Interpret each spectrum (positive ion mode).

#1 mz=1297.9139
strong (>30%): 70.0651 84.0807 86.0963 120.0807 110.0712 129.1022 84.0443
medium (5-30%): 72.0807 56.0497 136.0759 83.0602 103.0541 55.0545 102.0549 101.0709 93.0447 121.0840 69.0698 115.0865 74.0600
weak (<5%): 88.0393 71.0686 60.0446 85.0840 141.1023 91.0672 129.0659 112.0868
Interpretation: Small ions: 136.0759 C8H10NO+, 129.1022 C6H13N2O+, 120.0807 C8H10N+, 115.0865 C5H11N2O+, 110.0712 C5H8N3+, 103.0541 C8H7+, 102.0549 C4H8NO2+, 101.0709 C4H9N2O+, 93.0447 C5H5N2+, 86.0963 C5H12N+, 84.0807 C5H10N+, 84.0443 C4H6NO+, 83.0602 C4H7N2+, 74.0600 C3H8NO+, 72.0807 C4H10N+, 70.0651 C4H8N+, 69.0698 C5H9+, 56.0497 C3H6N+, 55.0545 C4H7+. Possible markers: 136.0759 (tyrosine immonium), 120.0807 (phenylalanine immonium), 110.0712 (histidine immonium). It comes off at 295 s.

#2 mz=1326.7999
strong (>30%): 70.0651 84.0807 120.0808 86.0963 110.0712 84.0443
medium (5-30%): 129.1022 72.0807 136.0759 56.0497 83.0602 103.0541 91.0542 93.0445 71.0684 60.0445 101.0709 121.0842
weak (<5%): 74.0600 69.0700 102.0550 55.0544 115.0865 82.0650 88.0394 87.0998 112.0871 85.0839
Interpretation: Small ions: 136.0759 C8H10NO+, 129.1022 C6H13N2O+, 120.0808 C8H10N+, 110.0712 C5H8N3+, 103.0541 C8H7+, 101.0709 C4H9N2O+, 93.0445 C5H5N2+, 91.0542 C7H7+, 86.0963 C5H12N+, 84.0807 C5H10N+, 84.0443 C4H6NO+, 83.0602 C4H7N2+, 72.0807 C4H10N+, 70.0651 C4H8N+, 60.0445 C2H6NO+, 56.0497 C3H6N+. Possible markers: 120.0808 (phenylalanine immonium), 110.0712 (histidine immonium), 86.0963 (leucine or isoleucine immonium). It comes off at 289 s.

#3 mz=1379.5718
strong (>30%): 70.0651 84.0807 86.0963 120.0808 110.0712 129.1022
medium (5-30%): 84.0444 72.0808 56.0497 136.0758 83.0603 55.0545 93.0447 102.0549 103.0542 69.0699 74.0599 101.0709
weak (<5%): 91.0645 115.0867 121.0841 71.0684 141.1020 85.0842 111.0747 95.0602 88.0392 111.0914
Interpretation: Small ions: 136.0758 C8H10NO+, 129.1022 C6H13N2O+, 120.0808 C8H10N+, 110.0712 C5H8N3+, 103.0542 C8H7+, 102.0549 C4H8NO2+, 101.0709 C4H9N2O+, 93.0447 C5H5N2+, 86.0963 C5H12N+, 84.0807 C5H10N+, 84.0444 C4H6NO+, 83.0603 C4H7N2+, 74.0599 C3H8NO+, 72.0808 C4H10N+, 70.0651 C4H8N+, 69.0699 C5H9+, 56.0497 C3H6N+, 55.0545 C4H7+. Possible markers: 136.0758 (tyrosine immonium), 120.0808 (phenylalanine immonium), 110.0712 (histidine immonium). It comes off at 290 s.

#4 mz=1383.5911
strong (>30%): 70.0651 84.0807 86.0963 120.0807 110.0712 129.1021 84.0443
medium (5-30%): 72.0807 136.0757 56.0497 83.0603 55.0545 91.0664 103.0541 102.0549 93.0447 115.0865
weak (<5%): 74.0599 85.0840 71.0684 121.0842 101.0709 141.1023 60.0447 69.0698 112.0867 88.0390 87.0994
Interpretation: Small ions: 136.0757 C8H10NO+, 129.1021 C6H13N2O+, 120.0807 C8H10N+, 115.0865 C5H11N2O+, 110.0712 C5H8N3+, 103.0541 C8H7+, 102.0549 C4H8NO2+, 93.0447 C5H5N2+, 86.0963 C5H12N+, 84.0807 C5H10N+, 84.0443 C4H6NO+, 83.0603 C4H7N2+, 72.0807 C4H10N+, 70.0651 C4H8N+, 56.0497 C3H6N+, 55.0545 C4H7+. Possible markers: 136.0757 (tyrosine immonium), 120.0807 (phenylalanine immonium), 110.0712 (histidine immonium). It comes off at 294 s.

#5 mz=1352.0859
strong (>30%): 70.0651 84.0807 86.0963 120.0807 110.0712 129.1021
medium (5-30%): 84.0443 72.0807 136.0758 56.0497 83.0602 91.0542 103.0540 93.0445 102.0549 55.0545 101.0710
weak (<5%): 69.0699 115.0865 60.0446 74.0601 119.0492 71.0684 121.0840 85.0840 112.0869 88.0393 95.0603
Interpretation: Small ions: 136.0758 C8H10NO+, 129.1021 C6H13N2O+, 120.0807 C8H10N+, 110.0712 C5H8N3+, 103.0540 C8H7+, 102.0549 C4H8NO2+, 101.0710 C4H9N2O+, 93.0445 C5H5N2+, 91.0542 C7H7+, 86.0963 C5H12N+, 84.0807 C5H10N+, 84.0443 C4H6NO+, 83.0602 C4H7N2+, 72.0807 C4H10N+, 70.0651 C4H8N+, 56.0497 C3H6N+, 55.0545 C4H7+. Possible markers: 136.0758 (tyrosine immonium), 120.0807 (phenylalanine immonium), 110.0712 (histidine immonium). It comes off at 295 s.

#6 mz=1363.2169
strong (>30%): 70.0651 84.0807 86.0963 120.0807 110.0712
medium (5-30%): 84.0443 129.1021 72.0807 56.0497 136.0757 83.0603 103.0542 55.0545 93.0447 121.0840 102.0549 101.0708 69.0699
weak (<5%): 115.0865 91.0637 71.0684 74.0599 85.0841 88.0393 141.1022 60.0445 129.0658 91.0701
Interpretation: Small ions: 136.0757 C8H10NO+, 129.1021 C6H13N2O+, 120.0807 C8H10N+, 110.0712 C5H8N3+, 103.0542 C8H7+, 102.0549 C4H8NO2+, 101.0708 C4H9N2O+, 93.0447 C5H5N2+, 86.0963 C5H12N+, 84.0807 C5H10N+, 84.0443 C4H6NO+, 83.0603 C4H7N2+, 72.0807 C4H10N+, 70.0651 C4H8N+, 69.0699 C5H9+, 56.0497 C3H6N+, 55.0545 C4H7+. Possible markers: 136.0757 (tyrosine immonium), 120.0807 (phenylalanine immonium), 110.0712 (histidine immonium). It comes off at 292 s.

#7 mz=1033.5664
strong (>30%): 126.0219 496.2718 478.2616
medium (5-30%): 514.2805 335.2365 [C24H31O+] 208.0636 [C13H8N2O+•] 532.2986 460.2513 353.2469 [C24H33O2+] 466.2617 95.0854 [C7H11+] 211.1478 [C16H19+] 145.1013 [C11H13+] 105.0697 [C8H9+] 108.0114 55.0545 [C4H7+] 81.0698 [C6H9+] 159.1174 [C12H15+] 131.0856 [C10H11+] 197.1317 [C15H17+] 107.0855 [C8H11+] 199.1479 [C15H19+] 157.1011 [C12H13+] 109.1013 [C8H13+] 93.0699 [C7H9+] 171.1161 [C13H15+] 448.2527 495.2620
Interpretation: C50H78N10NaO12+; most likely C25H39N5O6 as [2M+Na]+. No structure assigned. This ion alone may not settle the call. It comes off at 288 s.

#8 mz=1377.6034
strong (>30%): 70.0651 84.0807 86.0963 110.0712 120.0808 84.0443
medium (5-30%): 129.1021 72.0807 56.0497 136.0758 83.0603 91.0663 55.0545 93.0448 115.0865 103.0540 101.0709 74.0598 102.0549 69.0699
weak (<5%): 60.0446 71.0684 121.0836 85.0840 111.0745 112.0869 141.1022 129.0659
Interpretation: Small ions: 136.0758 C8H10NO+, 129.1021 C6H13N2O+, 120.0808 C8H10N+, 115.0865 C5H11N2O+, 110.0712 C5H8N3+, 103.0540 C8H7+, 102.0549 C4H8NO2+, 101.0709 C4H9N2O+, 93.0448 C5H5N2+, 86.0963 C5H12N+, 84.0807 C5H10N+, 84.0443 C4H6NO+, 83.0603 C4H7N2+, 74.0598 C3H8NO+, 72.0807 C4H10N+, 70.0651 C4H8N+, 69.0699 C5H9+, 56.0497 C3H6N+, 55.0545 C4H7+. Possible markers: 120.0808 (phenylalanine immonium), 110.0712 (histidine immonium), 86.0963 (leucine or isoleucine immonium). It comes off at 295 s.

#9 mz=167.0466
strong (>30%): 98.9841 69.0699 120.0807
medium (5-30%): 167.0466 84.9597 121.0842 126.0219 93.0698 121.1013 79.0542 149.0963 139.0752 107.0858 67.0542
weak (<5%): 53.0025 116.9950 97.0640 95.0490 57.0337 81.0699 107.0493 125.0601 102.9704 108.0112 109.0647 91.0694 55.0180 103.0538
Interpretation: Neutral losses: C5H8 to 98.9841, H3PO4 to 69.0699. Small ions: 79.0542 C6H7+, 69.0699 C5H9+, 67.0542 C5H7+. It comes off at 285 s.

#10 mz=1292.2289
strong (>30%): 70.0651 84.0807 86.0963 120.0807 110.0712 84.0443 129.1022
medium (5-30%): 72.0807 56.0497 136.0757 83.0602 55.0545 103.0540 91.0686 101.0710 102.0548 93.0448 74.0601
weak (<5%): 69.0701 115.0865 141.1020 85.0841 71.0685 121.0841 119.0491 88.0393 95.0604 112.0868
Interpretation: Small ions: 136.0757 C8H10NO+, 129.1022 C6H13N2O+, 120.0807 C8H10N+, 110.0712 C5H8N3+, 103.0540 C8H7+, 102.0548 C4H8NO2+, 101.0710 C4H9N2O+, 93.0448 C5H5N2+, 86.0963 C5H12N+, 84.0807 C5H10N+, 84.0443 C4H6NO+, 83.0602 C4H7N2+, 74.0601 C3H8NO+, 72.0807 C4H10N+, 70.0651 C4H8N+, 56.0497 C3H6N+, 55.0545 C4H7+. Possible markers: 136.0757 (tyrosine immonium), 120.0807 (phenylalanine immonium), 110.0712 (histidine immonium). It comes off at 291 s.

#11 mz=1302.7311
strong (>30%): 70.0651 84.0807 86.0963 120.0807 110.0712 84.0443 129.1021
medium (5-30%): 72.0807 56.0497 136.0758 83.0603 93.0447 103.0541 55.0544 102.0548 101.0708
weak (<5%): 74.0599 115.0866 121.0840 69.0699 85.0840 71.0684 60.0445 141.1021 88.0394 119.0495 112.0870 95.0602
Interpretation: Small ions: 136.0758 C8H10NO+, 129.1021 C6H13N2O+, 120.0807 C8H10N+, 110.0712 C5H8N3+, 103.0541 C8H7+, 102.0548 C4H8NO2+, 101.0708 C4H9N2O+, 93.0447 C5H5N2+, 86.0963 C5H12N+, 84.0807 C5H10N+, 84.0443 C4H6NO+, 83.0603 C4H7N2+, 72.0807 C4H10N+, 70.0651 C4H8N+, 56.0497 C3H6N+, 55.0544 C4H7+. Possible markers: 120.0807 (phenylalanine immonium), 110.0712 (histidine immonium), 86.0963 (leucine or isoleucine immonium). It comes off at 292 s.

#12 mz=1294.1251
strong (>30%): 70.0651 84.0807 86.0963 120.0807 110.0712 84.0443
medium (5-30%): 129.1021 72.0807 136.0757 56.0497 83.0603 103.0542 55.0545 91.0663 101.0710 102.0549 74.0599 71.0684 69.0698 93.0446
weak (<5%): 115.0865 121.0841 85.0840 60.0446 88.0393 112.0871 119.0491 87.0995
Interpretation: Small ions: 136.0757 C8H10NO+, 129.1021 C6H13N2O+, 120.0807 C8H10N+, 110.0712 C5H8N3+, 103.0542 C8H7+, 102.0549 C4H8NO2+, 101.0710 C4H9N2O+, 93.0446 C5H5N2+, 86.0963 C5H12N+, 84.0807 C5H10N+, 84.0443 C4H6NO+, 83.0603 C4H7N2+, 74.0599 C3H8NO+, 72.0807 C4H10N+, 70.0651 C4H8N+, 69.0698 C5H9+, 56.0497 C3H6N+, 55.0545 C4H7+. Possible markers: 136.0757 (tyrosine immonium), 120.0807 (phenylalanine immonium), 110.0712 (histidine immonium). It comes off at 292 s.

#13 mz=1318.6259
strong (>30%): 70.0651 [C4H8N+] 84.0807 [C5H10N+] 86.0963 [C5H12N+] 120.0807 [C8H10N+] 110.0712 [C5H8N3+]
medium (5-30%): 129.1021 [C6H13N2O+] 84.0443 [C4H6NO+] 72.0807 [C4H10N+] 56.0497 [C3H6N+] 136.0759 [C8H10NO+] 83.0603 [C4H7N2+] 103.0542 [C8H7+] 55.0545 [C4H7+] 93.0448 [C5H5N2+] 102.0549 [C4H8NO2+] 74.0599 [C3H8NO+] 101.0708 [C4H9N2O+]
weak (<5%): 121.0842 71.0684 115.0867 [C5H11N2O+] 69.0699 60.0445 85.0837 88.0393 141.1023 129.0657 87.0999 119.0488
Interpretation: C68H88N9O18+; most likely C34H42N4O9 as [2M+NH4]+. No structure assigned. This ion alone may not settle the call. It comes off at 294 s.

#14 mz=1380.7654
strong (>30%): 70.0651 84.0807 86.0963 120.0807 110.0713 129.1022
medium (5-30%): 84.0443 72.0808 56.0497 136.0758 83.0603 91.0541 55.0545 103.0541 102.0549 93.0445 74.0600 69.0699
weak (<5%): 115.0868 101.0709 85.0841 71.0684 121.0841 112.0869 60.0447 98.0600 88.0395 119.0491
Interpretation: Small ions: 136.0758 C8H10NO+, 129.1022 C6H13N2O+, 120.0807 C8H10N+, 110.0713 C5H8N3+, 103.0541 C8H7+, 102.0549 C4H8NO2+, 93.0445 C5H5N2+, 91.0541 C7H7+, 86.0963 C5H12N+, 84.0807 C5H10N+, 84.0443 C4H6NO+, 83.0603 C4H7N2+, 74.0600 C3H8NO+, 72.0808 C4H10N+, 70.0651 C4H8N+, 69.0699 C5H9+, 56.0497 C3H6N+, 55.0545 C4H7+. Possible markers: 120.0807 (phenylalanine immonium), 110.0713 (histidine immonium), 86.0963 (leucine or isoleucine immonium). It comes off at 291 s.

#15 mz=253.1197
strong (>30%): 167.0466 [C5H12O4P+ (C5H10O lost)] 98.9841 [H4O4P+] 69.0699 [C5H9+]
medium (5-30%): 253.1196 [C10H22O5P+ precursor]
weak (<5%): 116.9947
Interpretation: Best ion formula, uncertain: C10H22O5P+. It comes off at 285 s.
Chance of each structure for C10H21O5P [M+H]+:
CC(C)(CO)COP1(=O)OCC(C)(C)CO1 (in silico), p=0.14
CCC(OP1(=O)OCC(C)(C)CO1)C(C)O, p=0.07
none of these, p=0.79

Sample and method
Organism: Mus musculus
Mass spectrometer: Q Exactive
Run details: extract: 70% methanol; material: blood serum
Data set: BAAT knockout mouse metabolome
